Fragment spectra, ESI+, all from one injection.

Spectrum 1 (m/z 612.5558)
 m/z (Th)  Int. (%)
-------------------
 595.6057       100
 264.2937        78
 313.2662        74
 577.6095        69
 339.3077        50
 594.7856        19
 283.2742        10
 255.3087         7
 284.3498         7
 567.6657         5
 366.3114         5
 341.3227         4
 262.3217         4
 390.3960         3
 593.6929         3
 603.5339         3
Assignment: The ion is C37H74NO5+. A better scan would help confirm this. It comes off at 23.5 min.

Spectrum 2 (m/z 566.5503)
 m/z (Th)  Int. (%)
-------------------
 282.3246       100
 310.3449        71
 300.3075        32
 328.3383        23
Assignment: Best ion formula, uncertain: C36H72NO3+. A better scan would help confirm this. Much of the strong signal is not assigned to this ion. It comes off at 23.6 min.

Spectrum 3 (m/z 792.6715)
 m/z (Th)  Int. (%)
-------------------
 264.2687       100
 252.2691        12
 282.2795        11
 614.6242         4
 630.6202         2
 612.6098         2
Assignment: Likely the lipid HexCer 42:2;O2 (C48H91NO8, [M+H-H2O]+). It comes off at 23.6 min.
Peaks:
- 614.6242: C42H80NO+
- 282.2795: C18H36NO+
- 264.2687: C18H34N+
- 252.2691: C17H34N+

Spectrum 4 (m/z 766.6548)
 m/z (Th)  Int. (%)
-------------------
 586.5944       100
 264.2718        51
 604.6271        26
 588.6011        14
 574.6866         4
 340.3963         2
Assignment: Likely formula C46H89NO8 ([M+H-H2O]+, ion C46H88NO7+). A better scan would help confirm this. It comes off at 23.6 min.
Peaks:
- 586.5944: C40H76NO+

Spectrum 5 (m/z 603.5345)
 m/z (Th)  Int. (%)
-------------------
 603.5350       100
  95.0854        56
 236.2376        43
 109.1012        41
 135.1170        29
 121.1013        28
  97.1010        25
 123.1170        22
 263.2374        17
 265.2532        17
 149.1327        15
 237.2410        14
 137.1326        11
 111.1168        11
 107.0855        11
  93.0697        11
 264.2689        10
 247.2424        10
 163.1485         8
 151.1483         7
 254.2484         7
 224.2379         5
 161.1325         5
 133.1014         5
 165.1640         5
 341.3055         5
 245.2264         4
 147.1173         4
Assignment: Likely formula C39H72O5 ([M+H-H2O]+, ion C39H71O4+). Class: Glycerolipids. It comes off at 23.6 min.
Peaks:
- 603.5350: precursor
- 341.3055: C21H41O3+
- 265.2532: C18H33O+
- 263.2374: C18H31O+
- 247.2424: C18H31+
- 245.2264: C18H29+
- 165.1640: C12H21+
- 163.1485: C12H19+
- 161.1325: C12H17+
- 151.1483: C11H19+
- 149.1327: C11H17+
- 147.1173: C11H15+
- 137.1326: C10H17+
- 135.1170: C10H15+
- 133.1014: C10H13+
- 123.1170: C9H15+
- 121.1013: C9H13+
- 111.1168: C8H15+
- 109.1012: C8H13+
- 107.0855: C8H11+
- 97.1010: C7H13+
- 95.0854: C7H11+
- 93.0697: C7H9+

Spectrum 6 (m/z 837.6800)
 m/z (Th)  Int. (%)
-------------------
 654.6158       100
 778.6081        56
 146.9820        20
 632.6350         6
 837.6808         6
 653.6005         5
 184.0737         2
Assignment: Likely the lipid SM 42:1;O2 (C47H95N2O6P, [M+Na]+). It comes off at 23.7 min.
Peaks:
- 837.6808: precursor
- 778.6081: C44H86NNaO6P+ (loss of C3H9N)
- 632.6350: C42H82NO2+
- 146.9820: C2H5NaO4P+

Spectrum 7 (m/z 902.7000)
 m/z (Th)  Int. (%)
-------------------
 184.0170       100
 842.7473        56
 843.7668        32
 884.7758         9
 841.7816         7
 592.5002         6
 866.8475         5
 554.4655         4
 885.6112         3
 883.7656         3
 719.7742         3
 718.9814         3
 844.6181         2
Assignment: Best ion formula, uncertain: C54H97NO7P+. A better scan would help confirm this. It comes off at 23.7 min.

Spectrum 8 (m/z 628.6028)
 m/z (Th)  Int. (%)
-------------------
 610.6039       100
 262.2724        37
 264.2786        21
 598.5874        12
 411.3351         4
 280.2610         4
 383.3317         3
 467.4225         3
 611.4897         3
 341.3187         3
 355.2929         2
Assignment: The ion is C42H78NO2+. A better scan would help confirm this. Much of the strong signal is not assigned to this ion. It comes off at 23.7 min.

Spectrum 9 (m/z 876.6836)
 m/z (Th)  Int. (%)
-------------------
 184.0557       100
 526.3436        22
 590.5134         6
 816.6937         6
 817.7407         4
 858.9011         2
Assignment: Best ion formula, uncertain: C52H95NO7P+. A better scan would help confirm this. It comes off at 23.8 min.

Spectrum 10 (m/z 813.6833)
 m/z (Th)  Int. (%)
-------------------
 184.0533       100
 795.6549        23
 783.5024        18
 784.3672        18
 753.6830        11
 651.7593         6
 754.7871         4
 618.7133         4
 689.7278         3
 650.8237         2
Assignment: Best ion formula, uncertain: C47H94N2O6P+. A better scan would help confirm this. It comes off at 23.9 min.

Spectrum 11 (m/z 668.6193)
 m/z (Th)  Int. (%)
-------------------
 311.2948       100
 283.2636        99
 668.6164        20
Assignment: Best ion formula, uncertain: C41H82NO5+. It comes off at 23.9 min.
Peaks:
- 668.6164: precursor
- 311.2948: C20H39O2+
- 283.2636: C18H35O2+

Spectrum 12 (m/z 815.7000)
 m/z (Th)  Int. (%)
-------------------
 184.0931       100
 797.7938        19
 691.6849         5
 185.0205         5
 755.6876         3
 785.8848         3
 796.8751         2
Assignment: The ion is C47H96N2O6P+. A better scan would help confirm this. It comes off at 24.0 min.

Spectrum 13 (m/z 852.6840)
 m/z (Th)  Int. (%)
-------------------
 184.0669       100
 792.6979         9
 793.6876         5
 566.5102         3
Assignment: Best ion formula, uncertain: C50H95NO7P+. A better scan would help confirm this. Much of the strong signal is not assigned to this ion. It comes off at 24.0 min.

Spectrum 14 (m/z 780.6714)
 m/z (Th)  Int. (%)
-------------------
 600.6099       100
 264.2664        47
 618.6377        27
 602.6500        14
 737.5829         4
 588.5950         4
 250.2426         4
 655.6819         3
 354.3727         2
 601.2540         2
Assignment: Likely the lipid HexCer 41:1;O2 (C47H91NO8, [M+H-H2O]+). It comes off at 24.1 min.
Peaks:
- 600.6099: C41H78NO+

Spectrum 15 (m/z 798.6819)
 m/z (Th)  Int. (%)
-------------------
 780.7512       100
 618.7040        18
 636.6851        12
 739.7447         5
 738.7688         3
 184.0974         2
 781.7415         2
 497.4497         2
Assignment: The ion is C47H92NO8+. A better scan would help confirm this. Much of the strong signal is not assigned to this ion. It comes off at 24.1 min.

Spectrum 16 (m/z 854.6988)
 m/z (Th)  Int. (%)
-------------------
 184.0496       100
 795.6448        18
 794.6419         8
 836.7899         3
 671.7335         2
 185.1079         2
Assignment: Best ion formula, uncertain: C50H97NO7P+. A better scan would help confirm this. It comes off at 24.2 min.
Peaks:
- 794.6419: C47H89NO6P+ (loss of C3H8O)

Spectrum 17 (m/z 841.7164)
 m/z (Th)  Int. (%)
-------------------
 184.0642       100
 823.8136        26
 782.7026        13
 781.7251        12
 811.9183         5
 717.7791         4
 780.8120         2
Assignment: Tentatively the lipid SM 44:2;O2 (C49H97N2O6P, [M+H]+). A better scan would help confirm this. It comes off at 24.2 min.

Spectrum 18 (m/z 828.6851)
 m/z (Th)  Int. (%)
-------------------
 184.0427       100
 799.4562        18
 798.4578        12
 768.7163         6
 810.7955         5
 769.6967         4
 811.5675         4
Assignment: The ion is C48H95NO7P+. A better scan would help confirm this. It comes off at 24.2 min.

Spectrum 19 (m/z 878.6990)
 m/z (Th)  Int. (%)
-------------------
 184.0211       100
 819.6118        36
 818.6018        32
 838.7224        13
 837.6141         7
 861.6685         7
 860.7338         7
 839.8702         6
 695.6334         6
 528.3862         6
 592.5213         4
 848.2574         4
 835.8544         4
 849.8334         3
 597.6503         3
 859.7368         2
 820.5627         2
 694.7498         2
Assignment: Best ion formula, uncertain: C52H97NO7P+. A better scan would help confirm this. Much of the strong signal is not assigned to this ion. It comes off at 24.2 min.

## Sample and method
MS platform: LTQ Velos ETD
Study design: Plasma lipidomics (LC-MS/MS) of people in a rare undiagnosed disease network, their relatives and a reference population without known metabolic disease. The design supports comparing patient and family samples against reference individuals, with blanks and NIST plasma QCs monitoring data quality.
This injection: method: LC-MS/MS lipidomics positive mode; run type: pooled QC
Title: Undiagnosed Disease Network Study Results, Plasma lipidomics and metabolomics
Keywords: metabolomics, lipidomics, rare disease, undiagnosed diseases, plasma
